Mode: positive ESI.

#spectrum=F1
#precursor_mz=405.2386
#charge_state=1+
134.060; 7 <C8H8NO+>
152.071; 50 <C8H10NO2+>
195.076; 100 <C9H11N2O3+>
405.239; 15 <precursor>
//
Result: Ion formula probably C22H33N2O5+. Estimated probability 0.53. tR 297 s.

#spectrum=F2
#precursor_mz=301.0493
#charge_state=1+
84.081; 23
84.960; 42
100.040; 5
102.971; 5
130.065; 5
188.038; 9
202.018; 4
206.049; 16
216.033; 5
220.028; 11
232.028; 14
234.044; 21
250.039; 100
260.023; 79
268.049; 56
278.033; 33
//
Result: Probably not a sample metabolite as such: calcium adduct ion, CaC13H13N2O4+. Estimated probability 0.71. tR 261 s.

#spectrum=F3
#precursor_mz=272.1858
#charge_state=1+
83.013; 8 <C4H3O2+>
115.039; 4 <C5H7O3+>
125.060; 6 <C7H9O2+>
153.055; 66
171.065; 55 <C8H11O4+>
209.154; 11 <C13H21O2+ (CH5NO2 lost)>
227.128; 100 <C12H19O4+ (C2H7N lost)>
227.161; 10
//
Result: Ion formula probably C14H26NO4+. The call may need more than this one scan. Estimated probability 0.54. tR 298 s.

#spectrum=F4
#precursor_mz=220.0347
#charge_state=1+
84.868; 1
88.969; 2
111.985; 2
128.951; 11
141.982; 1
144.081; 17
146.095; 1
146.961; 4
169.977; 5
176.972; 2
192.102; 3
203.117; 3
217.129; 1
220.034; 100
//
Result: Likely inorganic or metal-containing ion. Estimated probability 0.80. tR 264 s.

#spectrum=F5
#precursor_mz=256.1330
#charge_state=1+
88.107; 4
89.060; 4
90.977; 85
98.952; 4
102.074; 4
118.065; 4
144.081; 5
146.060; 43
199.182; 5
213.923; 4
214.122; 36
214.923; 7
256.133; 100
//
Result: Ion formula probably C16H18NO2+. tR 268 s.

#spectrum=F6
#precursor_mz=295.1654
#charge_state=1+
84.081; 31 <C5H10N+>
86.097; 4 <C5H12N+>
90.977; 100
102.092; 31 <C5H12NO+>
107.049; 12 <C7H7O+>
119.118; 22 <C5H15N2O+>
158.964; 14
161.128; 24 <C7H17N2O2+>
172.112; 5 <C12H14N+>
225.915; 11
226.951; 4
253.154; 13 <C13H21N2O3+ (C2H2O lost)>
253.910; 6
295.164; 8 <precursor>
//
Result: Ion formula probably C15H23N2O4+. This ion alone may not settle the call. Estimated probability 0.57. tR 242 s.

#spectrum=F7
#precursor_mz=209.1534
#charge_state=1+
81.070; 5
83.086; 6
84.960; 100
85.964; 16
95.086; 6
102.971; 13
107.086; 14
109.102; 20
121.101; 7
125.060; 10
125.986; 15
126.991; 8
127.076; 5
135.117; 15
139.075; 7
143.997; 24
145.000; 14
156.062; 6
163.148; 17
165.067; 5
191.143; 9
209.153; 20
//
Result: The ion is C13H21O2+. A better scan would help confirm this. Much of the strong signal is not assigned to this ion. tR 285 s.

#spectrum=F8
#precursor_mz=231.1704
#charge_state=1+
84.081; 100 <C5H10N+>
102.092; 8 <C5H12NO+>
161.128; 46 <C7H17N2O2+ (C4H6O lost)>
231.170; 12 <precursor>
//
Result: Likely formula C11H22N2O3 ([M+H]+, ion C11H23N2O3+). Estimated probability 0.74. tR 203 s.

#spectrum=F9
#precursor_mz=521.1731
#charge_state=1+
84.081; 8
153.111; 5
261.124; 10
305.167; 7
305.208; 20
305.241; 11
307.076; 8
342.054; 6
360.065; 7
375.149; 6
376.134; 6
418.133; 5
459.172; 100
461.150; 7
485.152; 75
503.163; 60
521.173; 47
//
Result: Precursor loses H2O to 503.163, 2 H2O to 485.152. By mass alone: 84.081 C5H10N+. tR 197 s.

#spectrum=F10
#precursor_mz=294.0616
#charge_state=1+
84.081; 15 <C5H10N+>
157.050; 10
203.040; 5
208.883; 8
226.894; 9
229.056; 7
230.063; 21 <C13H12NOS+ (CH4OS lost)>
232.078; 10
247.066; 25 <C13H13NO2S+•>
248.020; 8 <C12H10NOS2+ (C2H6O lost)>
262.035; 87 <C13H12NOS2+ (CH4O lost)>
266.031; 5 <C12H12NO2S2+ (C2H4 lost)>
270.839; 7
277.059; 100 <C14H15NOS2+•>
294.061; 60 <precursor>
//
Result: Likely formula C14H15NO2S2 ([M+H]+, ion C14H16NO2S2+). Estimated probability 0.86. tR 304 s.

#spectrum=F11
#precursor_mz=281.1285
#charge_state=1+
124.076; 32 <C7H10NO+ (*N(C)c1ccc(O)cc1)>
130.065; 100 <C9H8N+ indolylmethyl (quinolinium)>
281.128; 22 <precursor>
//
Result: Likely N-(4-hydroxyphenyl)-2-(1H-indol-3-yl)-N-methylacetamide, CN(C(=O)Cc1c[nH]c2ccccc12)c1ccc(O)cc1 (C17H16N2O2, [M+H]+). Class: Indoles and derivatives. Estimated probability 0.77. tR 303 s.
Possible structures for C17H16N2O2 [M+H]+ (probability): N-(4-hydroxyphenyl)-2-(1H-indol-3-yl)-N-methylacetamide, CN(C(=O)Cc1c[nH]c2ccccc12)c1ccc(O)cc1: 77%; none of these: 23%

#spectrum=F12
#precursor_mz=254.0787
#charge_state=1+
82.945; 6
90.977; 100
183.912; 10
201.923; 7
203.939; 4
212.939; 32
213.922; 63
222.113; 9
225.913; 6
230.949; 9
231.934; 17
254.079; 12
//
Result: The ion is C13H13NNaO3+. This ion alone may not settle the call. Much of the strong signal is not assigned to this ion. tR 263 s.

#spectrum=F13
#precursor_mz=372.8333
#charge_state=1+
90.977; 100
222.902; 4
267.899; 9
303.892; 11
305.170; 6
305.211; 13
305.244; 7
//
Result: Likely inorganic or metal-containing ion. Estimated probability 0.80. tR 195 s.

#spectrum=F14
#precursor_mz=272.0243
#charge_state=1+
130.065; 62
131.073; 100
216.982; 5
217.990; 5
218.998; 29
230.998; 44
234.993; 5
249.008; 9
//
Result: Probably not a sample metabolite as such: iron adduct ion, FeC12H12N2O2+. Estimated probability 0.83. tR 259 s.

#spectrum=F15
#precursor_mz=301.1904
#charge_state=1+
84.081; 100 <C5H10N+>
84.960; 11
100.040; 9 <C4H6NO2+>
206.048; 5
214.109; 9
215.118; 7 <C13H15N2O+ (C5H10O lost)>
220.029; 5
234.043; 6
250.039; 33
260.023; 25
268.049; 18
278.034; 11
283.181; 11 <C18H23N2O+ (H2O lost)>
301.191; 17 <precursor>
//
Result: Ion formula probably C18H25N2O2+. Estimated probability 0.62. tR 258 s.

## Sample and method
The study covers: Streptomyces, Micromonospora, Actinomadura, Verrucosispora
MS platform: Q Exactive
Study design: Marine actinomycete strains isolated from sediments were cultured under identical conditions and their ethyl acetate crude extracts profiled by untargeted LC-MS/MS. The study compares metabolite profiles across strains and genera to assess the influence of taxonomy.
Preparation in this study: Strains grown 7 days in medium A1 at 30 C, broth extracted with EtOAc, dissolved in MeOH at 2 mg/mL; Vanquish UHPLC, Kinetex C18 column, Q Exactive positive mode DDA.
Run details: method: Q Exactive, C18, positive mode; extract: ethyl acetate; time: 7 days; material: bacterial culture crude extract; strain: PTE-072; medium: medium A1
Dataset: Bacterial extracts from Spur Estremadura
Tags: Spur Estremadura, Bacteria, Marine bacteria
